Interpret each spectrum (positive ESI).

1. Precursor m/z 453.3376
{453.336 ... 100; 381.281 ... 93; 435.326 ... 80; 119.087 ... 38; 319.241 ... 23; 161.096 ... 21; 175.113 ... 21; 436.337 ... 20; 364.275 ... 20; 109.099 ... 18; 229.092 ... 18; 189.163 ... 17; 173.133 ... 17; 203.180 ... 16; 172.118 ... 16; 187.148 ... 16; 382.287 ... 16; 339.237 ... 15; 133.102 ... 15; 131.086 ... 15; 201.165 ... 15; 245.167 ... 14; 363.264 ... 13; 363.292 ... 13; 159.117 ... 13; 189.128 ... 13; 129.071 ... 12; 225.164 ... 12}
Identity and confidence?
Composition C30H45O3+; not identified further. Observed at 523 s.

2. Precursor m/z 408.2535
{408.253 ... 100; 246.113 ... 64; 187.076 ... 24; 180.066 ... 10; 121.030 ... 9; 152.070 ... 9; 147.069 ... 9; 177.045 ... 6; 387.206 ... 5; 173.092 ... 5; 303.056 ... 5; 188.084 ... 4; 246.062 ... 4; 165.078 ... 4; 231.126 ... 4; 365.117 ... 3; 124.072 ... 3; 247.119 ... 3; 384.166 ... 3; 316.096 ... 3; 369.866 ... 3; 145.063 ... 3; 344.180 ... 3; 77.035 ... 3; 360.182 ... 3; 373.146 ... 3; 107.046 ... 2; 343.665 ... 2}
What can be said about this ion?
Tentative formulas, best first: C26H34NO3+ 0.19. By mass alone: 173.092 C7H13N2O3+, 152.070 C8H10NO2+. Observed at 525 s.

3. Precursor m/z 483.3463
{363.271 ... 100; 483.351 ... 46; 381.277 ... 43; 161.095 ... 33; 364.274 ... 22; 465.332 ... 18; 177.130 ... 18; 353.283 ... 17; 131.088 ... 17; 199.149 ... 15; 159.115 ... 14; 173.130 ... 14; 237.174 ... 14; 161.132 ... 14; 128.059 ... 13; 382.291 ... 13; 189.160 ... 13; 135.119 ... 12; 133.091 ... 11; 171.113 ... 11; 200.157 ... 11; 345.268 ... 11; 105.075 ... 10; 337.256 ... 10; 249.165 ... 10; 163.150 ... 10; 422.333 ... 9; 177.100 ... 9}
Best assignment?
Composition C31H47O4+; not identified further. A better scan would help confirm this. Observed at 528 s.

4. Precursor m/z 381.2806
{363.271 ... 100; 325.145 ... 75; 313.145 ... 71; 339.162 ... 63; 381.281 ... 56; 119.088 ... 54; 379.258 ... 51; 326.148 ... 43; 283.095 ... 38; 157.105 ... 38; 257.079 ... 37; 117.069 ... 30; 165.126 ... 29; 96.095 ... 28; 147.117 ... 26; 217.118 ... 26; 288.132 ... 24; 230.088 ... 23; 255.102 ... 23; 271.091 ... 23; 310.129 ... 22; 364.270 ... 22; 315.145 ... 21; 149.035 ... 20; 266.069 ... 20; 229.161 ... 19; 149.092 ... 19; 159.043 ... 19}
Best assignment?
Composition C26H37O2+; not identified further. Possibly formed in the source. Observed at 529 s.

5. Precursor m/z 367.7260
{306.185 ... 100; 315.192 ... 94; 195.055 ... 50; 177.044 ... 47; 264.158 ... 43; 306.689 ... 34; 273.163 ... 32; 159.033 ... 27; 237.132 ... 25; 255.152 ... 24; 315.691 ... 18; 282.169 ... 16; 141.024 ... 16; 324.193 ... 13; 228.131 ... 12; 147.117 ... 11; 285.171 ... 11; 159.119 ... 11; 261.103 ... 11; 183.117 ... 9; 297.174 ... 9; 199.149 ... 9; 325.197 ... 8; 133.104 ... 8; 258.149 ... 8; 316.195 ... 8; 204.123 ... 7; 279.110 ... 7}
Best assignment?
By mass alone: 147.117 C11H15+. Observed at 530 s.

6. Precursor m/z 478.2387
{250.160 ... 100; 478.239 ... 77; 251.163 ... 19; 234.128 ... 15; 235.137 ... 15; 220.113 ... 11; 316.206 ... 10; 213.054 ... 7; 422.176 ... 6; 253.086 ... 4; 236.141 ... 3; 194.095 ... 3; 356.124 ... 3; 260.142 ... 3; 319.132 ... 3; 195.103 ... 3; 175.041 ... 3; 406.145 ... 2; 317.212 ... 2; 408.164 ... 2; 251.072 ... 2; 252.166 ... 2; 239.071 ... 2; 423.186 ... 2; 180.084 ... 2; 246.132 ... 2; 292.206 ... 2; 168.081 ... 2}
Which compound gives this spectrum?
Tentative formulas, best first: C24H36N3O5S+ 0.22. Observed at 542 s.

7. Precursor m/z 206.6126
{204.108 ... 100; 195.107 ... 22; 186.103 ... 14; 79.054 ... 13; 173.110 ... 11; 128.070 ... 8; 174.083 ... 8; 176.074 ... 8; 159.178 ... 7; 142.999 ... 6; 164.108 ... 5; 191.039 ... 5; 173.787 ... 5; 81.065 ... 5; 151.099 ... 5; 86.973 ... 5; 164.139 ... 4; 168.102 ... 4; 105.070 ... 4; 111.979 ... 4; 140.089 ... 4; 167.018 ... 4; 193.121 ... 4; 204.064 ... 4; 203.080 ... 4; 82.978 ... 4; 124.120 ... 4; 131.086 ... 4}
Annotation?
Not annotated. Observed at 551 s.

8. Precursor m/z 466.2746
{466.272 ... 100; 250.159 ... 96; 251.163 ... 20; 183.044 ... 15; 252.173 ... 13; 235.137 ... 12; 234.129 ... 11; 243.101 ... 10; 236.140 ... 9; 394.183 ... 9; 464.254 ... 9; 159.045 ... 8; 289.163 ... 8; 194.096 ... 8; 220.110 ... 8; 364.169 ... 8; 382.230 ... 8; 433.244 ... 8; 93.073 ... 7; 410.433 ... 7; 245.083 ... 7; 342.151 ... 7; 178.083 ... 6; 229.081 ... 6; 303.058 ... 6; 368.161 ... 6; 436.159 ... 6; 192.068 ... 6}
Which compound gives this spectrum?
Tentative formulas, best first: C24H40N3O4S+ 0.14. Observed at 556 s.

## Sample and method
Organism or sample type: Citrus sinensis
Acquired on: maXis 4G
Preparation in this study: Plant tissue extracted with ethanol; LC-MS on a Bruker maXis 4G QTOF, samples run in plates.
Strain: Hamlin
Genotype: rootstock: Swingle
Hlb disease rating: 3
Material: Roots
Dataset: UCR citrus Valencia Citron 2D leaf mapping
